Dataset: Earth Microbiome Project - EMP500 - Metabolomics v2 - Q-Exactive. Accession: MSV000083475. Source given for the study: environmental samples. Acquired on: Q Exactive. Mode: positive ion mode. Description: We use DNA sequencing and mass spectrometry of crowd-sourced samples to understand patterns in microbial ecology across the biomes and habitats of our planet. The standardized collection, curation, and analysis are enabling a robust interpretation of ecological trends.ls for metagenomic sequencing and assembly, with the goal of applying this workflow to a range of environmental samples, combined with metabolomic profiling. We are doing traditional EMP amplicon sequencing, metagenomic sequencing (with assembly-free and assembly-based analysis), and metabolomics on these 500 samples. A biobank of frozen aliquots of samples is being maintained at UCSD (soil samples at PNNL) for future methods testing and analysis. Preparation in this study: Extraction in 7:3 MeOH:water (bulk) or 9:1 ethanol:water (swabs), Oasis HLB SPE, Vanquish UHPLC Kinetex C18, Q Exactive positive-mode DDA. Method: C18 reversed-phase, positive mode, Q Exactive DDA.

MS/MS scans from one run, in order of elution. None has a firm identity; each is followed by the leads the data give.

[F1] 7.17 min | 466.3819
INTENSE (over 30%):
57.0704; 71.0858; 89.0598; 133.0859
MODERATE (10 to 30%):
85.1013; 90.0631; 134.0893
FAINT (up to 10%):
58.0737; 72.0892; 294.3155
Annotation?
Ion C25H53O7+, likely [M+H]+ of C25H52O7; structure open. Class: Organooxygen compounds. The selected precursor is its M+1 isotope peak. Confidence 0.86.

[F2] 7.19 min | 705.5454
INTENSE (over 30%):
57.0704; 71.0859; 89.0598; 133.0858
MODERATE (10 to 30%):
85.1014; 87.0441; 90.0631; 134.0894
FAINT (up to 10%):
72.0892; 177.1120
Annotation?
By mass alone: 133.0858 C6H13O3+, 89.0598 C4H9O2+, 87.0441 C4H7O2+, 85.1014 C6H13+, 71.0859 C5H11+, 57.0704 C4H9+.

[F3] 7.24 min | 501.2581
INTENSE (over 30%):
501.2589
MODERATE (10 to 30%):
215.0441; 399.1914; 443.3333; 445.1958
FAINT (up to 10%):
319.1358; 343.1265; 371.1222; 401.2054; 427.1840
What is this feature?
Mass differences fit C4H8 to 445.1958.

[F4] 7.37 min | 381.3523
INTENSE (over 30%):
81.0700 [C6H9+]; 95.0855 [C7H11+]; 133.1012 [C10H13+]; 145.1012 [C11H13+]; 147.1167 [C11H15+]; 159.1168 [C12H15+]; 381.3517 [C28H45+ (precursor)]
MODERATE (10 to 30%):
57.0704 [C4H9+]; 105.0699 [C8H9+]; 109.1012 [C8H13+]
Identity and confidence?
Ion C28H45+, likely [M+H-2H2O]+ of C28H48O2; structure open. Class: Steroids and steroid derivatives. Confidence 0.83.

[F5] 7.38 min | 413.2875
INTENSE (over 30%):
413.2867 [C21H42NaO6+ (precursor)]
MODERATE (10 to 30%):
95.0855 [C7H11+]; 130.0500; 159.1167 [C12H15+]; 395.3686
FAINT (up to 10%):
69.0702 [C5H9+]; 81.0701 [C6H9+]; 109.1012 [C8H13+]; 133.1009 [C10H13+]; 173.1331 [C13H17+]
What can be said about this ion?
Ion formula probably C21H42NaO6+. This ion alone may not settle the call. Confidence 0.84.

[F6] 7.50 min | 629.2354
INTENSE (over 30%):
89.0598; 261.1099 [C13H18NaO4+]; 629.2363 [C34H38NaO10+ (precursor)]
MODERATE (10 to 30%):
57.0704 [C4H9+]; 71.0858 [C5H11+]; 85.1014 [C6H13+]; 103.0390 [C4H7O3+]; 105.0334 [C7H5O+]; 133.0858; 409.1276 [C23H21O7+]
Identity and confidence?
Ion C34H38NaO10+, likely [M+Na]+ of C34H38O10; structure open. A better scan would help confirm this. Confidence 0.77.

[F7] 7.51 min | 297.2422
INTENSE (over 30%):
67.0546 [C5H7+]; 81.0700 [C6H9+]; 95.0855 [C7H11+]; 97.1012 [C7H13+]; 109.1011 [C8H13+]; 113.0960 [C7H13O+]; 121.1010 [C9H13+]; 125.0961 [C8H13O+]; 135.1168 [C10H15+]; 251.2006 [C16H27O2+ (C2H6O lost)]
What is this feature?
The ion is C18H33O3+. A better scan would help confirm this. Confidence 0.98.

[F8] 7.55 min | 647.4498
INTENSE (over 30%):
195.0991 [C9H16NaO3+]; 247.1304 [C13H20NaO3+]; 251.1251 [C12H20NaO4+]
MODERATE (10 to 30%):
175.1092 [C10H16NaO+]; 261.1461 [C14H22NaO3+]; 351.2148 [C18H32NaO5+]; 475.3394 [C27H48NaO5+]; 647.4411
FAINT (up to 10%):
317.2076; 319.2243 [C18H32NaO3+]
Annotation?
Ion formula probably C36H64NaO8+. This ion alone may not settle the call. Confidence 0.50.

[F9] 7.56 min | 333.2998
INTENSE (over 30%):
89.0598; 151.0965 [C6H15O4+]
MODERATE (10 to 30%):
57.0704 [C4H9+]; 71.0858 [C5H11+]; 85.1013 [C6H13+]; 133.0859
FAINT (up to 10%):
107.0702 [C4H11O3+]
Which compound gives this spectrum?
[M+H]+ of C19H40O4; a weak lead is 2-[2-(2-tridecoxyethoxy)ethoxy]ethanol, CCCCCCCCCCCCCOCCOCCOCCO or something close to it. Class: Organooxygen compounds. Confidence 0.65.
Possible structures for C19H40O4 [M+H]+ (probability): 2-[2-(2-tridecoxyethoxy)ethoxy]ethanol, CCCCCCCCCCCCCOCCOCCOCCO 0.65; 2-[2-[2-(11-methyldodecoxy)ethoxy]ethoxy]ethanol, CC(C)CCCCCCCCCCOCCOCCOCCO 0.04; not listed 0.31

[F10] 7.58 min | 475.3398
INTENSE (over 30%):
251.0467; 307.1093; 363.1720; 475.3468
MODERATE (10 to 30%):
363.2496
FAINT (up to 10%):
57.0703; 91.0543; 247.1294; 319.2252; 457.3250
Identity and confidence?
By mass alone: 91.0543 C7H7+, 57.0703 C4H9+.

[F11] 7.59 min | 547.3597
INTENSE (over 30%):
267.1202 [C12H20NaO5+]; 547.3599 [C30H52NaO7+ (precursor)]
MODERATE (10 to 30%):
319.2243 [C18H32NaO3+]; 529.3533
FAINT (up to 10%):
81.0699 [C6H9+]; 85.0618; 163.0745 [C10H11O2+]; 247.1288; 251.1257 [C12H20NaO4+]; 378.7659
Best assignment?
Ion formula probably C30H52NaO7+. Confidence 0.55.

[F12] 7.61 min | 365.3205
INTENSE (over 30%):
157.1012 [C12H13+]; 159.1168 [C12H15+]; 365.3202 [C27H41+ (precursor)]
MODERATE (10 to 30%):
81.0700 [C6H9+]; 95.0855 [C7H11+]
FAINT (up to 10%):
69.0702 [C5H9+]; 83.0857 [C6H11+]; 97.1012 [C7H13+]; 109.1012 [C8H13+]; 211.1485 [C16H19+]
Annotation?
Ion formula probably C27H41+. Confidence 0.78.

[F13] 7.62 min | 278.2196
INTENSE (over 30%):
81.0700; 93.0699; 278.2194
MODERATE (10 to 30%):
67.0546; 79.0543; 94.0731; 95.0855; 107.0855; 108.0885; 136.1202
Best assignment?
A weak lead: FA 18:3;O, C18H30O3, [M+H-H2O]+. The selected precursor is its M+1 isotope peak. Confidence 0.52.

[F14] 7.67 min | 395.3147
INTENSE (over 30%):
69.0702 [C5H9+]; 71.0858 [C5H11+]; 81.0700 [C6H9+]; 95.0855 [C7H11+]; 105.0698 [C8H9+]; 109.1011 [C8H13+]; 133.1011 [C10H13+]; 145.1011 [C11H13+]; 147.1167 [C11H15+]; 159.1168 [C12H15+]
Which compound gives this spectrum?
Ion formula probably C24H43O4+. A better scan would help confirm this. Confidence 0.89.

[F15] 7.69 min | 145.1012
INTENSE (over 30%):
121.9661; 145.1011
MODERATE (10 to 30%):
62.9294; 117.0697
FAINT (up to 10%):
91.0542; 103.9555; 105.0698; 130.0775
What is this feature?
The ion is C11H13+. A better scan would help confirm this. Much of the strong signal is not assigned to this ion.

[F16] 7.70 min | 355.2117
INTENSE (over 30%):
71.0494 [C4H7O+]; 125.0961 [C8H13O+]; 151.0753 [C9H11O2+]; 179.0702 [C10H11O3+]; 197.0806 [C10H13O4+]; 225.0757 [C11H13O5+]
MODERATE (10 to 30%):
57.0704 [C4H9+]; 81.0697 [C6H9+]; 117.0546 [C5H9O3+]; 207.0648
What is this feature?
Ion C19H31O6+, likely [M+H]+ of C19H30O6; structure open. Confidence 0.82.

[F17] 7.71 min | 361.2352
INTENSE (over 30%):
119.0855 [C9H11+]; 120.0888; 343.2242 [C20H32NaO3+ (H2O lost)]; 361.2348 [C20H34NaO4+ (precursor)]
FAINT (up to 10%):
58.0655; 240.2684; 241.2722
What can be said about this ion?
Ion C20H34NaO4+, likely [M+Na]+ of C20H34O4; structure open. This ion alone may not settle the call. Confidence 0.83.

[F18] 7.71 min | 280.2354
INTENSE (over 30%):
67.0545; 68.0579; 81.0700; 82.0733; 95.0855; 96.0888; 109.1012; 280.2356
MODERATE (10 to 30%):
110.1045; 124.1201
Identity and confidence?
The ion is C18H31O2+. Class: Fatty Acyls. The selected precursor is its M+1 isotope peak. Confidence 0.98.

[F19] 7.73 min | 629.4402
INTENSE (over 30%):
317.2083 [C18H30NaO3+]; 335.2189 [C18H32NaO4+]; 629.4387 [C36H62NaO7+ (precursor)]
MODERATE (10 to 30%):
89.0595; 133.0857
FAINT (up to 10%):
59.0495 [C3H7O+]; 333.2024
Annotation?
Ion C36H62NaO7+, likely [M+Na]+ of C36H62O7; structure open. Confidence 0.82.

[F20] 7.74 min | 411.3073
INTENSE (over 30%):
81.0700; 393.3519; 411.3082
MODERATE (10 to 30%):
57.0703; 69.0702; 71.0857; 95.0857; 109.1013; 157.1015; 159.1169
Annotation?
By mass alone: 159.1169 C12H15+, 157.1015 C12H13+, 109.1013 C8H13+, 95.0857 C7H11+, 81.0700 C6H9+, 71.0857 C5H11+, 69.0702 C5H9+, 57.0703 C4H9+.

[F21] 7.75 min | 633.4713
INTENSE (over 30%):
89.0598; 321.2401 [C18H34NaO3+]; 335.2186 [C18H32NaO4+]; 633.4687 [C36H66NaO7+ (precursor)]
MODERATE (10 to 30%):
57.0704 [C4H9+]; 71.0857 [C5H11+]; 121.0648 [C8H9O+]; 133.0858; 334.2842
FAINT (up to 10%):
176.1300
Which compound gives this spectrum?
Ion C36H66NaO7+, likely [M+Na]+ of C36H66O7; structure open. A better scan would help confirm this. Confidence 0.75.
Possible structures for C36H66O7 [M+Na]+ (probability): CCCCCC=CCC(O)C(O)CCCCCCCC(=O)OOC(=O)CCCCCCCC=CCC(O)CCCCCC (in silico) 0.11; CCCCCCC(O)CC=CCCCCCCCC(=O)OOOC(=O)CCCCCCCC=CCC(O)CCCCCC 0.04; not listed 0.85

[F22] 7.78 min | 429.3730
INTENSE (over 30%):
429.3731 [C29H49O2+ (precursor)]
MODERATE (10 to 30%):
81.0700 [C6H9+]; 95.0855 [C7H11+]; 109.1013 [C8H13+]; 175.1116 [C12H15O+]; 411.3635
FAINT (up to 10%):
57.0703 [C4H9+]; 69.0702 [C5H9+]; 71.0857 [C5H11+]; 83.0856 [C6H11+]
What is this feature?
[M+H]+ of C29H48O2; a weak lead is CCC(CCC(C)C1CCC2C3C(=O)C=C4CC(O)CCC4(C)C3CCC12C)C(C)C or something close to it. Class: Steroids and steroid derivatives. Confidence 0.51.
Possible structures for C29H48O2 [M+H]+ (probability): CCC(CCC(C)C1CCC2C3C(=O)C=C4CC(O)CCC4(C)C3CCC12C)C(C)C 0.28; Stigmastane-3,6-dione, CCC(CCC(C)C1CCC2C3CC(=O)C4CC(=O)CCC4(C)C3CCC12C)C(C)C 0.08; CCC(CCC(C)C1CCC2C3C(C=O)=C4CC(O)CCC4(C)C3CCC12C)C(C)C 0.04; CCC(CCC(C)C1CCC2C3C(=O)C(=O)C4CCCCC4(C)C3CCC12C)C(C)C 0.03; not listed 0.57

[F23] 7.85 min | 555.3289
INTENSE (over 30%):
555.3276 [C31H48NaO7+ (precursor)]
MODERATE (10 to 30%):
57.0703 [C4H9+]; 71.0858 [C5H11+]; 73.0285 [C3H5O2+]; 89.0598; 133.0857
FAINT (up to 10%):
81.0701 [C6H9+]; 83.0855 [C6H11+]; 85.1012 [C6H13+]; 327.2014
What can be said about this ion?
Ion formula probably C31H48NaO7+. A better scan would help confirm this. Confidence 0.82.

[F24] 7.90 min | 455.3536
INTENSE (over 30%):
455.3526 [C30H47O3+ (precursor)]
MODERATE (10 to 30%):
97.1011 [C7H13+]; 437.3419 [C30H45O2+ (H2O lost)]
FAINT (up to 10%):
57.0704 [C4H9+]; 71.0858 [C5H11+]; 81.0700 [C6H9+]; 95.0855 [C7H11+]; 109.1011 [C8H13+]; 125.0960 [C8H13O+]; 189.1125
Identity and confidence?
Ion formula probably C30H47O3+. A better scan would help confirm this. Confidence 0.69.

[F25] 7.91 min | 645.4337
INTENSE (over 30%):
247.1301 [C13H20NaO3+]; 249.1093 [C12H18NaO4+]; 250.1174
MODERATE (10 to 30%):
195.0986 [C9H16NaO3+]; 221.1148 [C11H18NaO3+]; 317.2085 [C18H30NaO3+]; 349.1985 [C18H30NaO5+]; 351.2140 [C18H32NaO5+]; 545.3410; 645.4319 [C36H62NaO8+ (precursor)]
Identity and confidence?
Ion C36H62NaO8+, likely [M+Na]+ of C36H62O8; structure open. A better scan would help confirm this. Confidence 0.84.

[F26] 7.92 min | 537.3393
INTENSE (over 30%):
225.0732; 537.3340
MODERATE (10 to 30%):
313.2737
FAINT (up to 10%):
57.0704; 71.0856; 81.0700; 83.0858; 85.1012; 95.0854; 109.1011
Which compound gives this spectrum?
Candidate ion formulas, none certain: C28H50NaO8+, score 0.12. By mass alone: 109.1011 C8H13+, 95.0854 C7H11+, 85.1012 C6H13+, 83.0858 C6H11+, 81.0700 C6H9+, 71.0856 C5H11+.

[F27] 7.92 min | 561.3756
INTENSE (over 30%):
165.0886 [C8H14NaO2+]; 207.1354 [C11H20NaO2+]; 249.1461 [C13H22NaO3+]; 267.1570 [C13H24NaO4+]; 335.2190 [C18H32NaO4+]; 561.3784 [C31H54NaO7+ (precursor)]
MODERATE (10 to 30%):
124.0495; 207.0992 [C10H16NaO3+]; 251.1262 [C12H20NaO4+]; 501.3569 [C31H49O5+ (H5NaO2 lost)]
What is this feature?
Ion formula probably C31H54NaO7+. Confidence 0.53.

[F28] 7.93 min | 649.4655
INTENSE (over 30%):
195.0991 [C9H16NaO3+]; 221.1148 [C11H18NaO3+]; 251.1254 [C12H20NaO4+]
MODERATE (10 to 30%):
207.0987 [C10H16NaO3+]; 209.1146 [C10H18NaO3+]; 234.1230; 281.1360 [C13H22NaO5+]; 319.2226; 321.2399 [C18H34NaO3+]; 351.2148 [C18H32NaO5+]
Annotation?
Ion C36H66NaO8+, likely [M+Na]+ of C36H66O8; structure open. A better scan would help confirm this. Confidence 0.78.

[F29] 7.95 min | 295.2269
INTENSE (over 30%):
67.0545 [C5H7+]; 71.0858 [C5H11+]; 81.0700 [C6H9+]; 93.0698 [C7H9+]; 95.0854 [C7H11+]; 99.0805 [C6H11O+]; 107.0855 [C8H11+]; 151.1115 [C10H15O+]; 277.2159 [C18H29O2+ (H2O lost)]; 295.2267 [C18H31O3+ (precursor)]
What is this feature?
A weak lead: FA 18:3;O, C18H30O3, [M+H]+. Confidence 0.55.

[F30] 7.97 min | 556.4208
INTENSE (over 30%):
109.1013 [C8H13+]; 127.1117 [C8H15O+]; 209.1536 [C13H21O2+]; 227.1641 [C13H23O3+]
MODERATE (10 to 30%):
85.0649 [C5H9O+]; 99.0441 [C5H7O2+]; 125.0959 [C8H13O+]; 151.1117 [C10H15O+]; 173.1321 [C13H17+]; 191.1433 [C13H19O+]
What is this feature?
Ion C31H58NO7+, likely [M+NH4]+ of C31H54O7; structure open. Confidence 0.76.
